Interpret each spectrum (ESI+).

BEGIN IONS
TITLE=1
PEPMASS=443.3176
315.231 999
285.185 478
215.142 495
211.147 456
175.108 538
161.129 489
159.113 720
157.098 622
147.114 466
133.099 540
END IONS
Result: Tentative composition C28H43O4+. This scan alone may not settle the call. Much of the strong signal is not assigned to this ion. RT 6.8 min.

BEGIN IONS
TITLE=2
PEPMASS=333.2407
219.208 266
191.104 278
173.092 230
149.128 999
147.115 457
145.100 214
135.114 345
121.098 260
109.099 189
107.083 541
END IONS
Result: Tentative composition C21H33O3+. This scan alone may not settle the call. Much of the strong signal is not assigned to this ion. RT 7.0 min.

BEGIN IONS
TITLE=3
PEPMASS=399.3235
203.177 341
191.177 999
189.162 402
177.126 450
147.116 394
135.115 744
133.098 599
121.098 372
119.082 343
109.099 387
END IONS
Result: Tentative composition C27H43O2+. This scan alone may not settle the call. Much of the strong signal is not assigned to this ion. RT 6.8 min.

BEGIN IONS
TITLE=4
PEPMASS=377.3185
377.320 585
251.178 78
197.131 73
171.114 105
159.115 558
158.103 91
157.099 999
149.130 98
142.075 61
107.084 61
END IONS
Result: Tentative composition C28H41+. This scan alone may not settle the call. Much of the strong signal is not assigned to this ion. RT 7.2 min.

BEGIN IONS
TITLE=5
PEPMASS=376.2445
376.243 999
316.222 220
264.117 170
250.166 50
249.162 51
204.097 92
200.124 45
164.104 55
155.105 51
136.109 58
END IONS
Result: Formula: undetermined. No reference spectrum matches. RT 6.9 min.

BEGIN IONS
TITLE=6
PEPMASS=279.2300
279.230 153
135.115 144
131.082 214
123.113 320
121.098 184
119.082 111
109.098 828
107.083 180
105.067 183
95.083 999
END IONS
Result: Ion formula C18H31O2+; adduct and structure open. This scan alone may not settle the call. Much of the strong signal is not assigned to this ion. RT 7.0 min.

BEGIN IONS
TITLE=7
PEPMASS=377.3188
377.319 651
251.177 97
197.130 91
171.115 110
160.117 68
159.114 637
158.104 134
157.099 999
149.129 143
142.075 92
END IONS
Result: Tentative composition C28H41+. This scan alone may not settle the call. Much of the strong signal is not assigned to this ion. RT 7.2 min.

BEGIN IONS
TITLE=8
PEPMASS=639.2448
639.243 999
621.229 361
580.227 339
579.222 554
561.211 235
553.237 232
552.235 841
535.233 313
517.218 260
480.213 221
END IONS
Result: Ion C35H35N4O8+, likely [M+H]+ of C35H34N4O8; structure open. Class: Tetrapyrroles and derivatives. RT 6.8 min.
Annotated peaks: 480.213 C26H30N3O6+; 517.218 C29H31N3O6+•; 561.211 C33H29N4O5+ (C2H6O3 lost); 579.222 C33H31N4O6+ (C2H4O2 lost); 639.243 precursor

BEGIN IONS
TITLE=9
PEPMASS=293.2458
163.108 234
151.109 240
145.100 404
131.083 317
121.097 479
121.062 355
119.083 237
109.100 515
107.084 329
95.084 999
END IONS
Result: Ion formula C19H33O2+; adduct and structure open. This scan alone may not settle the call. RT 6.9 min.

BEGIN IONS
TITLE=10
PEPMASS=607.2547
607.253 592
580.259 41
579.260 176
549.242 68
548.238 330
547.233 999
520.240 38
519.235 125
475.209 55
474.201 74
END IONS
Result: Tentative composition C35H35N4O6+. This scan alone may not settle the call. RT 7.1 min.
Annotated peaks: 474.201 C27H28N3O5+; 547.233 C33H31N4O4+ (C2H4O2 lost); 579.260 C34H35N4O5+ (CO lost); 607.253 precursor

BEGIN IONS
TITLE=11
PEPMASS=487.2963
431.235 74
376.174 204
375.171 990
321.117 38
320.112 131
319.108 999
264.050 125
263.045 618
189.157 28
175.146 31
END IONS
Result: Ion C29H44O4P+, likely [M+H]+ of C29H43O4P; structure open. This scan alone may not settle the call. RT 6.8 min.
Chance of each structure for C29H43O4P [M+H]+: 16% CC(C)(C)c1cc2c(c(C(C)(C)C)c1)OP(=O)(O)Oc1c(cc(C(C)(C)C)cc1C(C)(C)C)C2; 84% other
Annotated peaks: 319.108 C17H20O4P+; 375.171 C21H28O4P+; 431.235 C25H36O4P+ (C4H8 lost)

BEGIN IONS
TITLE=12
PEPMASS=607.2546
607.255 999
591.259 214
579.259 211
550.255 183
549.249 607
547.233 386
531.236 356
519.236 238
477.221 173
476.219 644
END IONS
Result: Tentative composition C35H35N4O6+. This scan alone may not settle the call. RT 7.0 min.
Annotated peaks: 547.233 C33H31N4O4+ (C2H4O2 lost); 549.249 C33H33N4O4+ (C2H2O2 lost); 579.259 C34H35N4O5+ (CO lost); 607.255 precursor

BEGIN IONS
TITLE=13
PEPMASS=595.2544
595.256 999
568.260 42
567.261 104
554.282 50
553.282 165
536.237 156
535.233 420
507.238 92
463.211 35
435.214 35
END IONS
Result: Ion C34H35N4O6+, likely [M+H]+ of C34H34N4O6; structure open. Class: Tetrapyrroles and derivatives. RT 7.0 min.
Annotated peaks: 507.238 C31H31N4O3+ (C3H4O3 lost); 535.233 C32H31N4O4+ (C2H4O2 lost); 567.261 C33H35N4O5+ (CO lost); 595.256 precursor

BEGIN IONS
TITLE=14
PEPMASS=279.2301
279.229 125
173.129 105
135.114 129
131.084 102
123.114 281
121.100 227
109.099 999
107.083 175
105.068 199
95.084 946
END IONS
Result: Ion formula C18H31O2+; adduct and structure open. This scan alone may not settle the call. Much of the strong signal is not assigned to this ion. RT 7.1 min.

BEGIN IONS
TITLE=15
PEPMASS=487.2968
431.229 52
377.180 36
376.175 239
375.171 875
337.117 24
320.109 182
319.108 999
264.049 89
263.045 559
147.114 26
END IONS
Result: Tentatively CC(C)(C)c1cc2c(c(C(C)(C)C)c1)OP(=O)(O)Oc1c(cc(C(C)(C)C)cc1C(C)(C)C)C2 (C29H43O4P, [M+H]+). RT 6.7 min.
Chance of each structure for C29H43O4P [M+H]+: 57% CC(C)(C)c1cc2c(c(C(C)(C)C)c1)OP(=O)(O)Oc1c(cc(C(C)(C)C)cc1C(C)(C)C)C2; 43% other
Annotated peaks: 263.045 C13H12O4P+; 319.108 C17H20O4P+; 375.171 C21H28O4P+

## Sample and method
Organism or sample type: Atta texana
Mass spectrometer: maXis
Method: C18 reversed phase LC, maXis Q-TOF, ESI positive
Material: fungus garden
Setting: fungus garden layer A
Extract: dichloromethane-methanol (2:1)
Dataset: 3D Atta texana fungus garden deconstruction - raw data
